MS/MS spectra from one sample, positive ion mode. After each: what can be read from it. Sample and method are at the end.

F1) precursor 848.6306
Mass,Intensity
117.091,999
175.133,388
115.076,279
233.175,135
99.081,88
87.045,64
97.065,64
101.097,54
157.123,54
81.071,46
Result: [M+NH4]+ of C42H86O15, probably CC(O)COC(C)COC(C)COC(C)COC(C)COC(C)COC(C)COC(C)COC(C)COC(C)COC(C)COC(C)COC(C)COC(C)CO. Likely class: Organooxygen compounds. Confidence 0.78. tR 619 s.
Ranked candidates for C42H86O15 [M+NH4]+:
  CC(O)COC(C)COC(C)COC(C)COC(C)COC(C)COC(C)COC(C)COC(C)COC(C)COC(C)COC(C)COC(C)COC(C)CO (0.78)
  other (0.22)

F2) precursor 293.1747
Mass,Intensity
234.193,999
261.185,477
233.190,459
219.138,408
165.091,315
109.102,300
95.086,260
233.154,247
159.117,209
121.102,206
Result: Precursor loses C2H4O2 to 233.154. Tentative composition C17H25O4+. Confidence 0.83. tR 626 s.

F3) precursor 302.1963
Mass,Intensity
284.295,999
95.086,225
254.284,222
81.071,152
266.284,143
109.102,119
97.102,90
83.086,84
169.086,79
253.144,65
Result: C15H28NO5+; most likely C15H24O5 as [M+NH4]+. No structure assigned. Much of the strong signal is not assigned to this ion. tR 597 s.

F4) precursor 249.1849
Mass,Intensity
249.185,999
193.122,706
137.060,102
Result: Precursor loses C4H8 to 193.122. [M+H]+ of C16H24O2, probably 3',5'-Bis(tert-butyl)-4'-hydroxyacetophenone, CC(=O)c1cc(C(C)(C)C)c(O)c(C(C)(C)C)c1. Confidence 0.86. tR 618 s.
Ranked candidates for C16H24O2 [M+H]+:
  3',5'-Bis(tert-butyl)-4'-hydroxyacetophenone, CC(=O)c1cc(C(C)(C)C)c(O)c(C(C)(C)C)c1 (0.86)
  1-(3,5-dibutyl-4-hydroxyphenyl)ethanone, CCCCc1cc(C(C)=O)cc(CCCC)c1O (0.04)
  other (0.10)

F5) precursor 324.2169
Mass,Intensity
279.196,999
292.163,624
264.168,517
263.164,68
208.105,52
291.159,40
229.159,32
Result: Precursor loses CH3NO to 279.196. Composition C18H30NO4+; not identified further. Much of the strong signal is not assigned to this ion. tR 609 s.

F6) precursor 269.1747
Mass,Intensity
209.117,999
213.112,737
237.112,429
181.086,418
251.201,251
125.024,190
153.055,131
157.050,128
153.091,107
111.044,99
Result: Precursor loses C4H8 to 213.112. Main product ions: 213.112 C11H17O4+, 209.117 C12H17O3+. C15H25O4+; most likely C15H24O4 as [M+H]+. No structure assigned. Confidence 0.75. tR 605 s.

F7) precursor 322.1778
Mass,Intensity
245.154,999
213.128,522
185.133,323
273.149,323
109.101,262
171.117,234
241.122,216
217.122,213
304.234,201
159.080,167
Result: Low-mass fragments fit 171.117 C13H15+, 109.101 C8H13+. No confident formula. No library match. tR 613 s.

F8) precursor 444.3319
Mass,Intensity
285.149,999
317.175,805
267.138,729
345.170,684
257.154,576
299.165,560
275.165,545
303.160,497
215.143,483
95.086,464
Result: Composition C24H46NO6+; not identified further. This scan alone may not settle the call. tR 626 s.

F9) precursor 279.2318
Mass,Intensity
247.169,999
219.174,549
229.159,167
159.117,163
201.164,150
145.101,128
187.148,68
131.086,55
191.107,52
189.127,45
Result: Composition C18H31O2+; not identified further. This scan alone may not settle the call. Much of the strong signal is not assigned to this ion. tR 615 s.

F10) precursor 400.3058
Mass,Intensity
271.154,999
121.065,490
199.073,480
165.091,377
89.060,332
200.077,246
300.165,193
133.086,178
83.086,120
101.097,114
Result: Assigned ions: 271.154 C14H23O5+, 165.091 C10H13O2+, 121.065 C8H9O+. Tentatively Triton X-45(n=4), CC(C)(C)CC(C)(C)c1ccc(OCCOCCOCCOCCO)cc1 or a related isomer (C22H38O5, [M+NH4]+). Confidence 0.51. tR 625 s.
Ranked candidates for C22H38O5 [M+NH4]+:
  Triton X-45(n=4), CC(C)(C)CC(C)(C)c1ccc(OCCOCCOCCOCCO)cc1 (0.35)
  other (0.65)

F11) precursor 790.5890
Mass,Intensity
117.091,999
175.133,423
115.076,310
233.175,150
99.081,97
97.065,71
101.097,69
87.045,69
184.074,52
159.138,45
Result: [M+NH4]+ of C39H80O14, probably CC(O)COC(C)COC(C)COC(C)COC(C)COC(C)COC(C)COC(C)COC(C)COC(C)COC(C)COC(C)COC(C)CO. Likely class: Organooxygen compounds. Confidence 0.74. tR 608 s.
Ranked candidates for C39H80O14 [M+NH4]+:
  CC(O)COC(C)COC(C)COC(C)COC(C)COC(C)COC(C)COC(C)COC(C)COC(C)COC(C)COC(C)COC(C)CO (0.74)
  other (0.26)

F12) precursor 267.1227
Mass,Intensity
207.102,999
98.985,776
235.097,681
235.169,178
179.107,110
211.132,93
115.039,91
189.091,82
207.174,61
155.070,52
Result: Precursor loses CH4O to 235.097, C2H4O2 to 207.102. Assigned ions: 235.097 C13H15O4+, 207.102 C12H15O3+, 179.107 C11H15O2+. C14H19O5+; most likely C14H18O5 as [M+H]+. No structure assigned. Confidence 0.88. tR 614 s.

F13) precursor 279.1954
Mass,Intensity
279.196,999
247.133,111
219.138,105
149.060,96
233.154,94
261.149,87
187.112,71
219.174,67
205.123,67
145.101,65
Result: Precursor loses C2H6O to 233.154, C2H4O2 to 219.174. Composition C17H27O3+; not identified further. Confidence 1.00. tR 596 s.

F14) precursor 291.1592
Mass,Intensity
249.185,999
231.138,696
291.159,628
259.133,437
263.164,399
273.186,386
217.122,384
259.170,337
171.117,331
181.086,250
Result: Precursor loses CO to 263.164, CH4O to 259.133, C2H4O2 to 231.138. Composition C17H23O4+; not identified further. Confidence 0.91. tR 609 s.

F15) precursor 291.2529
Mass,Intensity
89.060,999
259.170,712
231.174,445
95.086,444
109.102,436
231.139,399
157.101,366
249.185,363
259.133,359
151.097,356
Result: Tentatively 2-[2-(2-decoxyethoxy)ethoxy]ethanol, CCCCCCCCCCOCCOCCOCCO or a related isomer (C16H34O4, [M+H]+). tR 622 s.

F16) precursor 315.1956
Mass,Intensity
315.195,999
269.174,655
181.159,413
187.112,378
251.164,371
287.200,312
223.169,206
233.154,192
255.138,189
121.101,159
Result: Precursor loses CO to 287.200. Fragment formulas: 287.200 C19H27O2+, 223.169 C14H23O2+, 187.112 C13H15O+, 181.159 C12H21O+. Composition C20H27O3+; not identified further. Confidence 0.93. tR 609 s.

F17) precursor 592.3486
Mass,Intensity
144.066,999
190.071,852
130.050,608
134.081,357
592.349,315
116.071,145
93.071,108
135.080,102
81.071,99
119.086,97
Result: Tentative composition C32H50NO9+. This scan alone may not settle the call. Confidence 0.74. tR 597 s.

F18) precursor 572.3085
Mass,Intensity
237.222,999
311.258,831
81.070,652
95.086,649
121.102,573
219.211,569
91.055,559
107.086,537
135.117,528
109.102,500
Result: Tentative composition C25H50NO11S+. Confidence 0.67. tR 598 s.

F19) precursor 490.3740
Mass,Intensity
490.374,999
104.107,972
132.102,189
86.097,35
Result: Fragments: 132.102 C6H14NO2+, 104.107 C5H14NO+. [M+H]+ of C26H51NO7; probably LDGCC 16:0, CCCCCCCCCCCCCCCC(=O)OCC(O)COC(OCC[N+](C)(C)C)C(=O)[O-] or a near isomer. Confidence 0.84. tR 618 s.
Ranked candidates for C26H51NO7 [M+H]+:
  LDGCC 16:0, CCCCCCCCCCCCCCCC(=O)OCC(O)COC(OCC[N+](C)(C)C)C(=O)[O-] (0.84)
  other (0.16)

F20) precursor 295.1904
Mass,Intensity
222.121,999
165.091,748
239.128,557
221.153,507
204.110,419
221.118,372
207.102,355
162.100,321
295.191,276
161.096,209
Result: Precursor loses C4H8 to 239.128. C17H27O4+; most likely C17H26O4 as [M+H]+. No structure assigned. Confidence 0.93. tR 623 s.

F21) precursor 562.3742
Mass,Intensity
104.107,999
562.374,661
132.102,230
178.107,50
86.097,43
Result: Peaks explained: 178.107 C7H16NO4+, 132.102 C6H14NO2+, 104.107 C5H14NO+, 86.097 C5H12N+. Tentatively LDGCC 22:6, CCC=CCC=CCC=CCC=CCC=CCC=CCCC(=O)OCC(O)COC(OCC[N+](C)(C)C)C(=O)[O-] or a related isomer (C32H51NO7, [M+H]+). Confidence 0.65. tR 601 s.
Ranked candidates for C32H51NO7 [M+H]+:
  LDGCC 22:6, CCC=CCC=CCC=CCC=CCC=CCC=CCCC(=O)OCC(O)COC(OCC[N+](C)(C)C)C(=O)[O-] (0.65)
  CCC=CCC=CCC=CCC=CCC=CCC=CCCC(=O)OC(CO)COC(OCC[N+](C)(C)C)C(=O)[O-] (in silico) (0.03)
  other (0.32)

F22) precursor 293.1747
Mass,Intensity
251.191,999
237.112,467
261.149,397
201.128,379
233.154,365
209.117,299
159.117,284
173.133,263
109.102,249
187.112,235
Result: Precursor loses CH4O to 261.149, C4H8 to 237.112, C2H4O2 to 233.154. Main product ions: 261.149 C16H21O3+, 237.112 C13H17O4+, 233.154 C15H21O2+, 201.128 C14H17O+. C17H25O4+; most likely C17H24O4 as [M+H]+. No structure assigned. Confidence 0.78. tR 606 s.

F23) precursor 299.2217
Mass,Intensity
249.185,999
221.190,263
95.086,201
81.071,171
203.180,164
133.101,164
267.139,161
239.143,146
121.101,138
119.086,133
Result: A weak lead: FA 16:2;O2 methyl ester, C17H30O4, [M+H]+. Confidence 0.54. tR 621 s.

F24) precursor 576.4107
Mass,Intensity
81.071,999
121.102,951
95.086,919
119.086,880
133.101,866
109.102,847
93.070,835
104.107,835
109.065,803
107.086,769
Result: Tentative composition C30H58NO9+. Confidence 0.55. tR 624 s.

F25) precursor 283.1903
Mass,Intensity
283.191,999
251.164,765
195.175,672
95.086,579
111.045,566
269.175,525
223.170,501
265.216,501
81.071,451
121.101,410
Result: Precursor loses CH4O to 251.164, C2H4O2 to 223.170. C16H27O4+; most likely C16H26O4 as [M+H]+. No structure assigned. Confidence 0.84. tR 616 s.

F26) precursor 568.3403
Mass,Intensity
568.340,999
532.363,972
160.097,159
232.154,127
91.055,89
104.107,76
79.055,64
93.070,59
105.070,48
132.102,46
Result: Low-mass fragments fit 160.097 C7H14NO3+, 104.107 C5H14NO+, 93.070 C7H9+, 91.055 C7H7+, 79.055 C6H7+. No confident formula. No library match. tR 624 s.

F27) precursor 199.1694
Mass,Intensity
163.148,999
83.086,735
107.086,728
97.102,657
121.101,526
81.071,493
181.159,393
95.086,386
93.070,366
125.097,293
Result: Precursor loses H2O to 181.159, 2 H2O to 163.148. Fragment formulas: 163.148 C12H19+, 107.086 C8H11+, 83.086 C6H11+. Tentatively 5-Dodecanolide, CCCCCCCC1CCCC(=O)O1 (C12H22O2, [M+H]+). Likely class: Lactones. Confidence 0.69. tR 611 s.
Ranked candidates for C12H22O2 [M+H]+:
  5-Dodecanolide, CCCCCCCC1CCCC(=O)O1 (0.69)
  gamma-Dodecalactone, CCCCCCCCC1CCC(=O)O1 (0.05)
  7-Hexyloxepan-2-one, CCCCCCC1CCCCC(=O)O1 (0.05)
  other (0.21)

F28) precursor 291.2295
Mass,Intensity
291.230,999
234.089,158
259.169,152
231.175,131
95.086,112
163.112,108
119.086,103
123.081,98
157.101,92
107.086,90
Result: Composition C17H32NaO2+; not identified further. Another ion of the same compound would help confirm this. tR 631 s.

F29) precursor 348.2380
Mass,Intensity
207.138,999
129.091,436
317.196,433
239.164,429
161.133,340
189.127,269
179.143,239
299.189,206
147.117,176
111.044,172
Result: Precursor loses CH5N to 317.196. Assigned ions: 317.196 C16H29O6+, 129.091 C7H13O2+. C17H34NO6+; most likely C17H30O6 as [M+NH4]+. No structure assigned. Confidence 0.77. tR 612 s.

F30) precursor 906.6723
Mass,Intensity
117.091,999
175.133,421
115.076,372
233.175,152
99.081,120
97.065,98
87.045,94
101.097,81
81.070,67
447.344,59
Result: [M+NH4]+ of C45H92O16, probably CC(O)COC(C)COC(C)COC(C)COC(C)COC(C)COC(C)COC(C)COC(C)COC(C)COC(C)COC(C)COC(C)COC(C)COC(C)CO. Likely class: Organooxygen compounds. Confidence 0.76. tR 631 s.
Ranked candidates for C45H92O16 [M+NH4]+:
  CC(O)COC(C)COC(C)COC(C)COC(C)COC(C)COC(C)COC(C)COC(C)COC(C)COC(C)COC(C)COC(C)COC(C)COC(C)CO (0.76)
  other (0.24)

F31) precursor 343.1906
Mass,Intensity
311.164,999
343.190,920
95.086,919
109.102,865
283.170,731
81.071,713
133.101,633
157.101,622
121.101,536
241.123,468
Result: Precursor loses CH4O to 311.164, C2H4O2 to 283.170. Composition C21H27O4+; not identified further. Confidence 0.98. tR 630 s.

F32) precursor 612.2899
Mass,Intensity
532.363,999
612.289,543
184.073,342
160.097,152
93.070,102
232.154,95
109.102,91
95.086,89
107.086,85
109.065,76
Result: Low-mass fragments fit 160.097 C7H14NO3+, 109.102 C8H13+, 107.086 C8H11+, 95.086 C7H11+, 93.070 C7H9+. No confident formula. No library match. tR 628 s.

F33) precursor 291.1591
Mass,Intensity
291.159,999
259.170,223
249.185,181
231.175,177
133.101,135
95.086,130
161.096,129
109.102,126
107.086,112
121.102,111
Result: C17H23O4+; most likely C17H22O4 as [M+H]+. No structure assigned. Confidence 0.94. tR 631 s.

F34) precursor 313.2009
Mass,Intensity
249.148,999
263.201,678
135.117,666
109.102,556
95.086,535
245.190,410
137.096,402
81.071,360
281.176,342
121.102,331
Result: Precursor loses CH4O to 281.176. C17H29O5+; most likely C17H28O5 as [M+H]+. No structure assigned. Confidence 0.72. tR 625 s.

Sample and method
Source given for the study: environmental samples
MS platform: Q Exactive
Setting: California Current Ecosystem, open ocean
Material: seawater dissolved organic matter
Extract: solid-phase extraction, PPL cartridge
Title: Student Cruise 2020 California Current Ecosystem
